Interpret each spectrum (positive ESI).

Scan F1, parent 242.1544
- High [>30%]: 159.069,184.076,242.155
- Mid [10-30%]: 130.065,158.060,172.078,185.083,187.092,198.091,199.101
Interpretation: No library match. Ranked ion formulas (unconfirmed): C16H20NO+, score 0.89. If right, neutral C16H19NO, [M+H]+. If C16H20NO+: fragment formulas: 198.091 C13H12NO+, 184.076 C12H10NO+, 158.060 C10H8NO+, 130.065 C9H8N+. Retention time: 5.2 min.

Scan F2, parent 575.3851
- High [>30%]: 288.195 [C18H26NO2+]
- Mid [10-30%]: 270.189,289.200
- Low [<10%]: 124.992,140.149,141.092 [C8H13O2+],149.020,159.113 [C7H15N2O2+],370.980,385.032
Interpretation: Tentative composition C36H51N2O4+. Another ion of the same compound would help confirm this. Retention time: 5.3 min.

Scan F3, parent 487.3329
- High [>30%]: 244.169 [C16H22NO+]
- Mid [10-30%]: 242.155 [C16H20NO+],245.175
- Low [<10%]: 97.104,101.990,243.153,244.117,268.060,319.165,394.264
Interpretation: Tentative composition C32H43N2O2+. Retention time: 5.6 min.

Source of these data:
Species named by the depositors: Homo sapiens
Instrument: maXis
Preparation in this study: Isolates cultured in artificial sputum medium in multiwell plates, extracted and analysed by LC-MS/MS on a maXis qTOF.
Medium: artificial sputum medium
Material: culture
Data set: CF Strains ASM Media
Tags: Cystic Fibrosis, isolates, pathogen
